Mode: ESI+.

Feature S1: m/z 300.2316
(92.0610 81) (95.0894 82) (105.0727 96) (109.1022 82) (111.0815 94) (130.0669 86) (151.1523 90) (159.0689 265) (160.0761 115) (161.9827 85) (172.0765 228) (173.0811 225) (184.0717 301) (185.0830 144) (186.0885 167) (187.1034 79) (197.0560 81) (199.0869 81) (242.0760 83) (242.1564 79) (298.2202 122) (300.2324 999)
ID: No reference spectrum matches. No formula scored well. tR 6.6 min.

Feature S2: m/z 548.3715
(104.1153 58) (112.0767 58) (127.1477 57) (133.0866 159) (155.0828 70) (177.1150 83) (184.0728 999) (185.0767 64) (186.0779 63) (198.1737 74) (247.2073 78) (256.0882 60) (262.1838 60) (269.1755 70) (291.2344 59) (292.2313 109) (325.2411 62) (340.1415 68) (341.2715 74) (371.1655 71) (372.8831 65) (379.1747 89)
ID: Ion C28H55NO7P+, likely [M+H]+ of C28H54NO7P; structure open. Class: Glycerophospholipids. tR 6.6 min.
Fragment ions: 127.1477 C9H19+; 155.0828 C5H16O3P+; 184.0728 C5H15NO4P+; 269.1755 C15H25O4+

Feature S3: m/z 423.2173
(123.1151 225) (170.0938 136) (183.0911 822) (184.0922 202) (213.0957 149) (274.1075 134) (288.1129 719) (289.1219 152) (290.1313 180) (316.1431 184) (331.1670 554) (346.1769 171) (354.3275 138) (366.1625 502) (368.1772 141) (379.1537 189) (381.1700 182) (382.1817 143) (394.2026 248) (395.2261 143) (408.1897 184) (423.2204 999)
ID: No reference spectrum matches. No formula scored well. Losses from the precursor: C3H6 to 381.1700. tR 6.9 min.

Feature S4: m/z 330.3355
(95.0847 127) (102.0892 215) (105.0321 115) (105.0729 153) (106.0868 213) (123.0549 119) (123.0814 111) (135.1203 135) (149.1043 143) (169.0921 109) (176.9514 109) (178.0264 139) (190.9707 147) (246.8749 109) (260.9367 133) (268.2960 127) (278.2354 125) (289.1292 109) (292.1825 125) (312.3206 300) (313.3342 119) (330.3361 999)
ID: Ion formula probably C20H44NO2+. This scan alone may not settle the call. Some main peaks are unassigned, so the spectrum may be mixed. tR 6.2 min.

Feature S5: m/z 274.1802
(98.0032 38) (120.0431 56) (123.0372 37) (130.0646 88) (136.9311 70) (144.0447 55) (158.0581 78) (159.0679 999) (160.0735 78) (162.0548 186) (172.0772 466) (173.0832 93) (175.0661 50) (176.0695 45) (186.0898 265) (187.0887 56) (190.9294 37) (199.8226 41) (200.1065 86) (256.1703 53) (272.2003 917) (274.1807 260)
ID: Ion C17H24NO2+, likely [M+H]+ of C17H23NO2; structure open. tR 5.5 min.

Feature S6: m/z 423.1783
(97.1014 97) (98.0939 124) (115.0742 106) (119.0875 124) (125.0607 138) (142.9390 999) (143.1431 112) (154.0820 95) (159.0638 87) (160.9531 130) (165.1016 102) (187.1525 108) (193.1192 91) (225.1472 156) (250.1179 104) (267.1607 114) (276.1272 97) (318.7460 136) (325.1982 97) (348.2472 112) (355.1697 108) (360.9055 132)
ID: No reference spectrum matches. No formula scored well. Low-mass fragments fit 97.1014 C7H13+. tR 5.5 min.

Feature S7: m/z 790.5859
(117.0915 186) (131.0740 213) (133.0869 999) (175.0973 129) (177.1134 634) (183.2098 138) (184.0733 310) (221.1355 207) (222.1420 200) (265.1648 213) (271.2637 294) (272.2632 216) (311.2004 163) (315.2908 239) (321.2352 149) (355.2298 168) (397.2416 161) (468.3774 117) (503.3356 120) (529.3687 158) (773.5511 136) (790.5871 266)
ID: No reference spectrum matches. No formula scored well. Low-mass fragments fit 117.0915 C6H13O2+. tR 7.1 min.

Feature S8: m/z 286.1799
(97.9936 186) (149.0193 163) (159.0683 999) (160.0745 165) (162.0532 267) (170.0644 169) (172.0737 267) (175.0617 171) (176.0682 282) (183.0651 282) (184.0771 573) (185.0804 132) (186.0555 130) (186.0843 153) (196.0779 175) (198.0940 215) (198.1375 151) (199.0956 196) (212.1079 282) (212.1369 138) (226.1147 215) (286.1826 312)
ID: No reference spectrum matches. No formula scored well. tR 5.3 min.

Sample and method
Study organism: Pseudomonas aeruginosa group
Acquired on: maXis
Study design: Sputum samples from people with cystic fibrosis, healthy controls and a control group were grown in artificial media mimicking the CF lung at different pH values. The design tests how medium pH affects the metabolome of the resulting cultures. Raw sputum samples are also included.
This injection: health: cystic fibrosis; setting: pH 6; material: sputum culture in artificial CF medium
Title: WinCF pH Experiments
